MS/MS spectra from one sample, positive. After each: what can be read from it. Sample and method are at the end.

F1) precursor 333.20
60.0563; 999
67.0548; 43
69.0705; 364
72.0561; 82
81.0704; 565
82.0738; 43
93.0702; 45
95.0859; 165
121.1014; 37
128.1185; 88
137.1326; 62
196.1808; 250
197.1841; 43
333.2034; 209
Fragments with one fitting formula: 137.1326 C10H17+, 128.1185 C6H14N3+, 95.0859 C7H11+, 81.0704 C6H9+, 69.0705 C5H9+. tR 5.5 min.

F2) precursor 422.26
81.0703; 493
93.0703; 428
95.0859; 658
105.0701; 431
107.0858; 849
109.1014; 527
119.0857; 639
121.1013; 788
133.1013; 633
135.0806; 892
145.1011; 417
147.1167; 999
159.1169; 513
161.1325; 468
Ion formula probably C24H37O6+. What was isolated is the M+1 isotope of that ion. tR 5.5 min.

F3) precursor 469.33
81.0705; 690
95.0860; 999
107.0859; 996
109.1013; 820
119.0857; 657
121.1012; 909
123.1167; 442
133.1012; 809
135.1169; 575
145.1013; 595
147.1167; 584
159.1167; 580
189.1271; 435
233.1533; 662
Fragments with one fitting formula: 119.0857 C9H11+, 109.1013 C8H13+, 107.0859 C8H11+, 95.0860 C7H11+, 81.0705 C6H9+. tR 5.5 min.

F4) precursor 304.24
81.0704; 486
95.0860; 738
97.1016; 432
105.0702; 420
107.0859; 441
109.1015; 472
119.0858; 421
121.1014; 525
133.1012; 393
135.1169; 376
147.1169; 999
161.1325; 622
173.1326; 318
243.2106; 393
Fragments with one fitting formula: 173.1326 C13H17+, 119.0858 C9H11+, 109.1015 C8H13+, 107.0859 C8H11+, 105.0702 C8H9+, 97.1016 C7H13+, 95.0860 C7H11+, 81.0704 C6H9+. tR 5.5 min.

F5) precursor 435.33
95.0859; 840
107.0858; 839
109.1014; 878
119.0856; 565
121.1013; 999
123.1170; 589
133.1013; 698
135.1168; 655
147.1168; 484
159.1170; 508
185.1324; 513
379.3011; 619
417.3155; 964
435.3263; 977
Fragments with one fitting formula: 119.0856 C9H11+, 109.1014 C8H13+, 107.0858 C8H11+, 95.0859 C7H11+. tR 5.6 min.

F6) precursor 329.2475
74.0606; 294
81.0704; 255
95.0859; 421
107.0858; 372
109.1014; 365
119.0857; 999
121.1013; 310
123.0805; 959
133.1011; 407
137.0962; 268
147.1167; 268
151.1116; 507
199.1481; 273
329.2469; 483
Fragments with one fitting formula: 137.0962 C9H13O+, 123.0805 C8H11O+, 119.0857 C9H11+, 109.1014 C8H13+, 107.0858 C8H11+, 95.0859 C7H11+, 81.0704 C6H9+, 74.0606 C3H8NO+. tR 5.6 min.

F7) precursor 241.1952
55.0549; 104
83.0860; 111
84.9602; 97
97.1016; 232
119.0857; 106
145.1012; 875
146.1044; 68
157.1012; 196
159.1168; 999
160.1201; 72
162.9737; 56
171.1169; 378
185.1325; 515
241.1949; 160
Fragments with one fitting formula: 171.1169 C13H15+, 157.1012 C12H13+, 119.0857 C9H11+, 97.1016 C7H13+, 83.0860 C6H11+, 55.0549 C4H7+. tR 5.6 min.

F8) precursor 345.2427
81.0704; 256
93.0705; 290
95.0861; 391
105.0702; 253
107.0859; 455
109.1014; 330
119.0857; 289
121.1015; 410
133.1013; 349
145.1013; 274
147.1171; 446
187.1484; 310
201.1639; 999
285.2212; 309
Fragments with one fitting formula: 119.0857 C9H11+, 109.1014 C8H13+, 107.0859 C8H11+, 105.0702 C8H9+, 95.0861 C7H11+, 93.0705 C7H9+, 81.0704 C6H9+. tR 5.6 min.

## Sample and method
Species: Euphorbiaceae
MS platform: Q-Exactive Plus
Preparation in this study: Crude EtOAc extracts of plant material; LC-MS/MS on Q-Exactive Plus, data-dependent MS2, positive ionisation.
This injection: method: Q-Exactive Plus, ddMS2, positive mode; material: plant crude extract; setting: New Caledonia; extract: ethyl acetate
Study: New Caledonian Euphorbiaceae part2
